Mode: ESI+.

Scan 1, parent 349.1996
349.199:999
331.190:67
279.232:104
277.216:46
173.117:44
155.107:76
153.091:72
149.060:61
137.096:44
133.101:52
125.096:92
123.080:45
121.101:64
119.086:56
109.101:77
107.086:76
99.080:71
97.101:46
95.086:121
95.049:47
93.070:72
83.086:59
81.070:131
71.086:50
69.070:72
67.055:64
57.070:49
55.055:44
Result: Tentative composition C20H29O5+. This scan alone may not settle the call. Confidence 0.82. Retention 3.4 min.
Peaks:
- 55.055 = C4H7+
- 57.070 = C4H9+
- 67.055 = C5H7+
- 69.070 = C5H9+
- 71.086 = C5H11+
- 81.070 = C6H9+
- 83.086 = C6H11+
- 93.070 = C7H9+
- 95.049 = C6H7O+
- 95.086 = C7H11+
- 97.101 = C7H13+
- 99.080 = C6H11O+
- 107.086 = C8H11+
- 109.101 = C8H13+
- 119.086 = C9H11+
- 133.101 = C10H13+
- 137.096 = C9H13O+
- 149.060 = C9H9O2+
- 153.091 = C9H13O2+ (loss of C11H16O3)
- 155.107 = C9H15O2+ (loss of C11H14O3)
- 173.117 = C9H17O3+ (loss of C11H12O2)
- 277.216 = C18H29O2+ (loss of C2O3)
- 331.190 = C20H27O4+ (loss of H2O)
- 349.199 = precursor

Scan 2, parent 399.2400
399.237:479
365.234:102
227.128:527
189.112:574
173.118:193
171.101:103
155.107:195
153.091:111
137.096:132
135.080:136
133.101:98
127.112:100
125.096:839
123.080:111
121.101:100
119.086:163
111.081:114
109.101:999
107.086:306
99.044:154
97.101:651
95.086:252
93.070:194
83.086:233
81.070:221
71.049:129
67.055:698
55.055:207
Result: Tentative composition C21H35O7+. This scan alone may not settle the call. Confidence 0.68. Retention 3.4 min.
Peaks:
- 55.055 = C4H7+
- 67.055 = C5H7+
- 71.049 = C4H7O+
- 81.070 = C6H9+
- 83.086 = C6H11+
- 93.070 = C7H9+
- 95.086 = C7H11+
- 97.101 = C7H13+
- 99.044 = C5H7O2+
- 107.086 = C8H11+
- 109.101 = C8H13+
- 111.081 = C7H11O+
- 119.086 = C9H11+
- 127.112 = C8H15O+
- 133.101 = C10H13+
- 135.080 = C9H11O+
- 137.096 = C9H13O+
- 153.091 = C9H13O2+
- 155.107 = C9H15O2+
- 171.101 = C9H15O3+
- 173.118 = C9H17O3+
- 189.112 = C9H17O4+
- 227.128 = C12H19O4+ (loss of C9H16O3)
- 399.237 = precursor

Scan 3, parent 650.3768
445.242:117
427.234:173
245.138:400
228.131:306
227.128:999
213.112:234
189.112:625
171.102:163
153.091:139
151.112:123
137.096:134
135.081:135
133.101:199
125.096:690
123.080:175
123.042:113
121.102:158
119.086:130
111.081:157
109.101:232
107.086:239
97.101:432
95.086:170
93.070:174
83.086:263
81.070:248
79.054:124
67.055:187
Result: Tentative composition C31H56NO13+. Retention 3.4 min.
Peaks:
- 67.055 = C5H7+
- 79.054 = C6H7+
- 81.070 = C6H9+
- 83.086 = C6H11+
- 93.070 = C7H9+
- 95.086 = C7H11+
- 97.101 = C7H13+
- 107.086 = C8H11+
- 109.101 = C8H13+
- 111.081 = C7H11O+
- 119.086 = C9H11+
- 133.101 = C10H13+
- 135.081 = C9H11O+
- 137.096 = C9H13O+
- 151.112 = C10H15O+
- 153.091 = C9H13O2+
- 171.102 = C9H15O3+
- 189.112 = C9H17O4+
- 213.112 = C11H17O4+
- 227.128 = C12H19O4+
- 245.138 = C12H21O5+
- 427.234 = C22H35O8+
- 445.242 = C22H37O9+

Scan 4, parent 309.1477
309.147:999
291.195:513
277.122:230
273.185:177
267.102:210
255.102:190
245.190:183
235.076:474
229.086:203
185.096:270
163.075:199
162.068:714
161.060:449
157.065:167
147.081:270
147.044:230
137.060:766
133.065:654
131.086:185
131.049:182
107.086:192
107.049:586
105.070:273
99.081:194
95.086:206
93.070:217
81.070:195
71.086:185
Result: Tentative composition C20H21O3+. Confidence 0.81. Retention 3.4 min.
Peaks:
- 71.086 = C5H11+
- 81.070 = C6H9+
- 93.070 = C7H9+
- 95.086 = C7H11+
- 99.081 = C6H11O+
- 105.070 = C8H9+
- 107.049 = C7H7O+
- 107.086 = C8H11+
- 131.049 = C9H7O+ (loss of C11H14O2)
- 131.086 = C10H11+ (loss of C10H10O3)
- 133.065 = C9H9O+ (loss of C11H12O2)
- 137.060 = C8H9O2+ (loss of C12H12O)
- 147.044 = C9H7O2+ (loss of C11H14O)
- 147.081 = C10H11O+ (loss of C10H10O2)
- 157.065 = C11H9O+ (loss of C9H12O2)
- 161.060 = C10H9O2+ (loss of C10H12O)
- 162.068 = C10H10O2+•
- 163.075 = C10H11O2+ (loss of C10H10O)
- 185.096 = C13H13O+ (loss of C7H8O2)
- 229.086 = C14H13O3+ (loss of C6H8)
- 235.076 = C16H11O2+ (loss of C4H10O)
- 255.102 = C16H15O3+ (loss of C4H6)
- 267.102 = C17H15O3+ (loss of C3H6)
- 277.122 = C19H17O2+ (loss of CH4O)
- 309.147 = precursor
Chance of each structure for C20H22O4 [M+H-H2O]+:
- Galeon, COc1cc2ccc1Oc1cc(ccc1O)CCC(=O)CCCC2 (0.11)
- not listed (0.89)

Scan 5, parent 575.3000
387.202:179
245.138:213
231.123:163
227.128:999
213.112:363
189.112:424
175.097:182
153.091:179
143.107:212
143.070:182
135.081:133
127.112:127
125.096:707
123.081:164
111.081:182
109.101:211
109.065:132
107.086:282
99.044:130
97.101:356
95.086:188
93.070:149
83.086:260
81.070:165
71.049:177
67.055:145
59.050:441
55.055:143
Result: Low-mass fragments fit 109.101 C8H13+, 107.086 C8H11+, 97.101 C7H13+, 95.086 C7H11+, 93.070 C7H9+, 83.086 C6H11+, 81.070 C6H9+, 67.055 C5H7+, 59.050 C3H7O+, 55.055 C4H7+. Formula candidates: C35H43O7+ 0.21. Retention 3.4 min.

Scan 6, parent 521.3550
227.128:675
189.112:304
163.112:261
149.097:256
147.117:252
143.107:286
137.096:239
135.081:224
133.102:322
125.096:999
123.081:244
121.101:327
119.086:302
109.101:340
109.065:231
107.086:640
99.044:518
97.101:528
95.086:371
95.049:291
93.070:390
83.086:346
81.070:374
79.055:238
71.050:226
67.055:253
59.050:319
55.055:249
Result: Low-mass fragments fit 149.097 C10H13O+, 147.117 C11H15+, 133.102 C10H13+, 119.086 C9H11+, 109.101 C8H13+, 107.086 C8H11+, 97.101 C7H13+, 95.086 C7H11+, 93.070 C7H9+, 83.086 C6H11+, 81.070 C6H9+, 79.055 C6H7+, 67.055 C5H7+, 59.050 C3H7O+, 55.055 C4H7+. Retention 3.4 min.

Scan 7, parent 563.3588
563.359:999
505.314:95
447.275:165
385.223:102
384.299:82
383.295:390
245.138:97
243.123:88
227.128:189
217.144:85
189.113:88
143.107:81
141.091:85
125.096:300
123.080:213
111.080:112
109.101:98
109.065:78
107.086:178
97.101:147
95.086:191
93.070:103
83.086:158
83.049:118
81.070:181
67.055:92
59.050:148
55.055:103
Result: Mass differences fit C6H12O6 to 383.295. Low-mass fragments fit 109.101 C8H13+, 107.086 C8H11+, 97.101 C7H13+, 95.086 C7H11+, 93.070 C7H9+, 83.086 C6H11+, 81.070 C6H9+, 67.055 C5H7+, 59.050 C3H7O+, 55.055 C4H7+. Formula candidates: C32H51O8+ 0.36. Retention 3.4 min.

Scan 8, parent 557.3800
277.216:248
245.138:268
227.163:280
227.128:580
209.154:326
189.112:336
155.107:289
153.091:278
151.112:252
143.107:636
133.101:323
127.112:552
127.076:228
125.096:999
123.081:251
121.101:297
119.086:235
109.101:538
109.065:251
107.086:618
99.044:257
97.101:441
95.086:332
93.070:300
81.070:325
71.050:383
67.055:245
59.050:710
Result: Low-mass fragments fit 133.101 C10H13+, 119.086 C9H11+, 109.101 C8H13+, 107.086 C8H11+, 97.101 C7H13+, 95.086 C7H11+, 93.070 C7H9+, 81.070 C6H9+, 67.055 C5H7+, 59.050 C3H7O+. Formula candidates: C29H53N2O8+ 0.18; C34H53O6+ 0.10. Retention 3.4 min.

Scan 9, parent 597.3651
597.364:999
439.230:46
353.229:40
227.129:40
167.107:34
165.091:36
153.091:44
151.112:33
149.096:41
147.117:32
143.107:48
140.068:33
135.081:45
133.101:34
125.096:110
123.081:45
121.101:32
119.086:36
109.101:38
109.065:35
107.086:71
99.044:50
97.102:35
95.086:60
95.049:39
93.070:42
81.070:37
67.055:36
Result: Low-mass fragments fit 147.117 C11H15+, 133.101 C10H13+, 119.086 C9H11+, 109.101 C8H13+, 107.086 C8H11+, 97.102 C7H13+, 95.086 C7H11+, 93.070 C7H9+, 81.070 C6H9+, 67.055 C5H7+. Formula candidates: C33H49N4O6+ 0.15. Retention 3.4 min.

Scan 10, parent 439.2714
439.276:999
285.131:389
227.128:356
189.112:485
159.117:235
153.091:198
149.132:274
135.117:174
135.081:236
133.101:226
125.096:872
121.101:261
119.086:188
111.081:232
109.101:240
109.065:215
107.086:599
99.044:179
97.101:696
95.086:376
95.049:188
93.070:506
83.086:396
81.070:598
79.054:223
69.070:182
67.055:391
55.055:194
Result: Low-mass fragments fit 159.117 C12H15+, 149.132 C11H17+, 135.117 C10H15+, 133.101 C10H13+, 119.086 C9H11+, 109.101 C8H13+, 107.086 C8H11+, 97.101 C7H13+, 95.086 C7H11+, 93.070 C7H9+, 83.086 C6H11+, 81.070 C6H9+, 79.054 C6H7+, 69.070 C5H9+, 67.055 C5H7+, 55.055 C4H7+. Formula candidates: C24H39O7+ 0.19; C21H43O7S+ 0.09. Retention 3.4 min.

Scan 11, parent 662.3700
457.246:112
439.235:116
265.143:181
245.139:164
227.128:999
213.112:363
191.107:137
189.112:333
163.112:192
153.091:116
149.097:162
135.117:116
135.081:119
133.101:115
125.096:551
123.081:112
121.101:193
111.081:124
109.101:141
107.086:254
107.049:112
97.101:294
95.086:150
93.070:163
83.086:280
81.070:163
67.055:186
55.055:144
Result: Tentative composition C32H56NO13+. Confidence 0.78. Retention 3.4 min.
Peaks:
- 55.055 = C4H7+
- 67.055 = C5H7+
- 81.070 = C6H9+
- 83.086 = C6H11+
- 93.070 = C7H9+
- 95.086 = C7H11+
- 97.101 = C7H13+
- 107.049 = C7H7O+
- 107.086 = C8H11+
- 109.101 = C8H13+
- 111.081 = C7H11O+
- 133.101 = C10H13+
- 135.081 = C9H11O+
- 135.117 = C10H15+
- 149.097 = C10H13O+
- 153.091 = C9H13O2+
- 163.112 = C11H15O+
- 189.112 = C9H17O4+
- 191.107 = C12H15O2+
- 213.112 = C11H17O4+
- 227.128 = C12H19O4+
- 245.139 = C12H21O5+
- 265.143 = C15H21O4+
- 439.235 = C23H35O8+
- 457.246 = C23H37O9+

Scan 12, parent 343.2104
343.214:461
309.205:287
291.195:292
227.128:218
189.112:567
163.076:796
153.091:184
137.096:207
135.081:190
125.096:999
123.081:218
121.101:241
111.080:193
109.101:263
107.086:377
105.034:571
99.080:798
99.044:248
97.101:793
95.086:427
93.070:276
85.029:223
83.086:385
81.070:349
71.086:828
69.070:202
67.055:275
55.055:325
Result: Tentative composition C18H31O6+. This scan alone may not settle the call. Confidence 0.85. Retention 3.4 min.
Peaks:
- 55.055 = C4H7+
- 67.055 = C5H7+
- 69.070 = C5H9+
- 71.086 = C5H11+
- 81.070 = C6H9+
- 83.086 = C6H11+
- 85.029 = C4H5O2+
- 93.070 = C7H9+
- 95.086 = C7H11+
- 97.101 = C7H13+
- 99.044 = C5H7O2+
- 99.080 = C6H11O+
- 105.034 = C7H5O+
- 107.086 = C8H11+
- 109.101 = C8H13+
- 111.080 = C7H11O+
- 135.081 = C9H11O+
- 137.096 = C9H13O+
- 153.091 = C9H13O2+ (loss of C9H18O4)
- 163.076 = C10H11O2+ (loss of C8H20O4)
- 189.112 = C9H17O4+ (loss of C9H14O2)
- 227.128 = C12H19O4+ (loss of C6H12O2)
- 343.214 = precursor

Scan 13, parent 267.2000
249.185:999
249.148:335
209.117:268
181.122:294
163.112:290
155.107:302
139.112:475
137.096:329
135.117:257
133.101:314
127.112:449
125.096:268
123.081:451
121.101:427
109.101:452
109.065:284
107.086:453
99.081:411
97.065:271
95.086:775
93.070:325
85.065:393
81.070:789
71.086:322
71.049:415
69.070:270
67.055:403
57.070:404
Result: Low-mass fragments fit 67.055 C5H7+, 57.070 C4H9+. Retention 3.4 min.

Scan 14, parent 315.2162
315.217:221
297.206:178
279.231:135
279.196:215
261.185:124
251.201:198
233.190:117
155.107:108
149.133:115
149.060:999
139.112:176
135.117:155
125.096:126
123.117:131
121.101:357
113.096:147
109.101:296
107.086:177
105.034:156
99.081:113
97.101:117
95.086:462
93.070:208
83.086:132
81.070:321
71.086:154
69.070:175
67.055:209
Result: Likely formula C17H30O5 ([M+H]+, ion C17H31O5+). Confidence 0.82. Retention 3.4 min.
Peaks:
- 67.055 = C5H7+
- 69.070 = C5H9+
- 71.086 = C5H11+
- 81.070 = C6H9+
- 83.086 = C6H11+
- 93.070 = C7H9+
- 95.086 = C7H11+
- 97.101 = C7H13+
- 99.081 = C6H11O+
- 105.034 = C7H5O+
- 107.086 = C8H11+
- 109.101 = C8H13+
- 113.096 = C7H13O+
- 123.117 = C9H15+ (loss of C8H16O5)
- 135.117 = C10H15+ (loss of C7H16O5)
- 139.112 = C9H15O+ (loss of C8H16O4)
- 149.060 = C9H9O2+ (loss of C8H22O3)
- 149.133 = C11H17+ (loss of C6H14O5)
- 155.107 = C9H15O2+ (loss of C8H16O3)
- 233.190 = C16H25O+ (loss of CH6O4)
- 251.201 = C16H27O2+ (loss of CH2O2 + H2O)
- 261.185 = C17H25O2+ (loss of 3 H2O)
- 279.196 = C17H27O3+ (loss of 2 H2O)
- 297.206 = C17H29O4+ (loss of H2O)
- 315.217 = precursor

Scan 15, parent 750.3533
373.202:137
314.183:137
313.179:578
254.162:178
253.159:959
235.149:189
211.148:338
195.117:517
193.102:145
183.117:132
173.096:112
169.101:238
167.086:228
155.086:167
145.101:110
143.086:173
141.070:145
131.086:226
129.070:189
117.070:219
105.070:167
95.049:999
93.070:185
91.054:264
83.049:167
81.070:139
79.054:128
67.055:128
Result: Likely formula C34H52O17 ([M+NH4]+, ion C34H56NO17+). Confidence 0.75. Retention 3.4 min.
Peaks:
- 67.055 = C5H7+
- 79.054 = C6H7+
- 81.070 = C6H9+
- 83.049 = C5H7O+
- 91.054 = C7H7+
- 93.070 = C7H9+
- 95.049 = C6H7O+
- 105.070 = C8H9+
- 117.070 = C9H9+
- 129.070 = C10H9+
- 131.086 = C10H11+
- 141.070 = C11H9+
- 143.086 = C11H11+
- 145.101 = C11H13+
- 155.086 = C12H11+
- 167.086 = C13H11+
- 169.101 = C13H13+
- 173.096 = C12H13O+
- 183.117 = C14H15+
- 193.102 = C15H13+
- 195.117 = C15H15+
- 211.148 = C16H19+
- 235.149 = C18H19+
- 253.159 = C18H21O+
- 313.179 = C20H25O3+
- 373.202 = C22H29O5+

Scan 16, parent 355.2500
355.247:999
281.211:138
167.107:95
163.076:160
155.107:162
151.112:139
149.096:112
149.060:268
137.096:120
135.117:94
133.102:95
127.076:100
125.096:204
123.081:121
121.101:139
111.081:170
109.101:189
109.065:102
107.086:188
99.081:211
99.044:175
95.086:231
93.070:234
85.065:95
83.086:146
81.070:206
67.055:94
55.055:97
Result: Tentative composition C20H35O5+. This scan alone may not settle the call. Confidence 0.73. Retention 3.4 min.
Peaks:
- 55.055 = C4H7+
- 67.055 = C5H7+
- 81.070 = C6H9+
- 83.086 = C6H11+
- 85.065 = C5H9O+
- 93.070 = C7H9+
- 95.086 = C7H11+
- 99.044 = C5H7O2+
- 99.081 = C6H11O+
- 107.086 = C8H11+
- 109.065 = C7H9O+
- 109.101 = C8H13+
- 111.081 = C7H11O+
- 127.076 = C7H11O2+
- 133.102 = C10H13+
- 135.117 = C10H15+
- 137.096 = C9H13O+
- 149.060 = C9H9O2+
- 149.096 = C10H13O+
- 151.112 = C10H15O+
- 155.107 = C9H15O2+
- 163.076 = C10H11O2+ (loss of C10H24O3)
- 167.107 = C10H15O2+ (loss of C10H20O3)
- 281.211 = C17H29O3+ (loss of C3H6O2)
- 355.247 = precursor

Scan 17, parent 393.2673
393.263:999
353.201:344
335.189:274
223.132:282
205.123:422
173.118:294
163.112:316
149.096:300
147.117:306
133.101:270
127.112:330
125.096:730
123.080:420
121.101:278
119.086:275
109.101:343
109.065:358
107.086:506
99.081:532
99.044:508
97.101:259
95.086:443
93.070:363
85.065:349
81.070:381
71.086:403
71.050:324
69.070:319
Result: Tentative composition C23H37O5+. Confidence 0.78. Retention 3.4 min.
Peaks:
- 69.070 = C5H9+
- 71.050 = C4H7O+
- 71.086 = C5H11+
- 81.070 = C6H9+
- 85.065 = C5H9O+
- 93.070 = C7H9+
- 95.086 = C7H11+
- 97.101 = C7H13+
- 99.044 = C5H7O2+
- 99.081 = C6H11O+
- 107.086 = C8H11+
- 109.065 = C7H9O+
- 109.101 = C8H13+
- 119.086 = C9H11+
- 127.112 = C8H15O+
- 133.101 = C10H13+
- 147.117 = C11H15+
- 149.096 = C10H13O+
- 163.112 = C11H15O+
- 173.118 = C9H17O3+
- 205.123 = C13H17O2+ (loss of C10H20O3)
- 223.132 = C13H19O3+ (loss of C10H18O2)
- 393.263 = precursor

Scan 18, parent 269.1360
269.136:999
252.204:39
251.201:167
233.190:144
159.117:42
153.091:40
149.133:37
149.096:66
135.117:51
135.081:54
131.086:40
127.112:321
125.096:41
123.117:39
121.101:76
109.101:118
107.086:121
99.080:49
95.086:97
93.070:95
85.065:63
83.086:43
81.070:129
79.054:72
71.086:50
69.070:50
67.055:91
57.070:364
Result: Tentative composition C12H22NaO5+. Confidence 0.59. Retention 3.4 min.
Peaks:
- 57.070 = C4H9+
- 67.055 = C5H7+
- 69.070 = C5H9+
- 71.086 = C5H11+ (loss of C7H11NaO5)
- 79.054 = C6H7+ (loss of C6H15NaO5)
- 81.070 = C6H9+ (loss of C6H13NaO5)
- 83.086 = C6H11+ (loss of C6H11NaO5)
- 85.065 = C5H9O+ (loss of C7H13NaO4)
- 93.070 = C7H9+ (loss of C5H13NaO5)
- 95.086 = C7H11+ (loss of C5H11NaO5)
- 99.080 = C6H11O+ (loss of C6H11NaO4)
- 107.086 = C8H11+ (loss of C4H11NaO5)
- 109.101 = C8H13+ (loss of C4H9NaO5)
- 123.117 = C9H15+ (loss of C3H7NaO5)
- 127.112 = C8H15O+ (loss of C4H7NaO4)
- 131.086 = C10H11+ (loss of C2H11NaO5)
- 135.081 = C9H11O+ (loss of C3H11NaO4)
- 135.117 = C10H15+ (loss of C2H7NaO5)
- 149.096 = C10H13O+ (loss of C2H9NaO4)
- 149.133 = C11H17+ (loss of CH5NaO5)
- 153.091 = C9H13O2+ (loss of C3H9NaO3)
- 269.136 = precursor

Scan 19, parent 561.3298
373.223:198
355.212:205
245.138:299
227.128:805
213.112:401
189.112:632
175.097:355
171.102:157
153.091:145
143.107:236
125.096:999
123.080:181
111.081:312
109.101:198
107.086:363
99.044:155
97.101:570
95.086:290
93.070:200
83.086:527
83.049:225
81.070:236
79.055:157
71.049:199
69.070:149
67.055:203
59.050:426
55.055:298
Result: Tentative composition C28H49O11+. Retention 3.4 min.
Peaks:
- 55.055 = C4H7+
- 59.050 = C3H7O+
- 67.055 = C5H7+
- 69.070 = C5H9+
- 71.049 = C4H7O+
- 79.055 = C6H7+
- 81.070 = C6H9+
- 83.049 = C5H7O+
- 83.086 = C6H11+
- 93.070 = C7H9+
- 95.086 = C7H11+
- 97.101 = C7H13+
- 99.044 = C5H7O2+
- 107.086 = C8H11+
- 109.101 = C8H13+
- 111.081 = C7H11O+
- 143.107 = C8H15O2+
- 153.091 = C9H13O2+
- 171.102 = C9H15O3+
- 175.097 = C8H15O4+
- 189.112 = C9H17O4+
- 213.112 = C11H17O4+
- 227.128 = C12H19O4+
- 245.138 = C12H21O5+
- 355.212 = C19H31O6+
- 373.223 = C19H33O7+ (loss of C9H16O4)

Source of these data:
Source: Homo sapiens
Acquired on: Q Exactive
This injection: method: C18 reverse phase, positive ESI, Q Exactive; extract: ethanol-water (9:1); material: arm skin swab; time: day 4
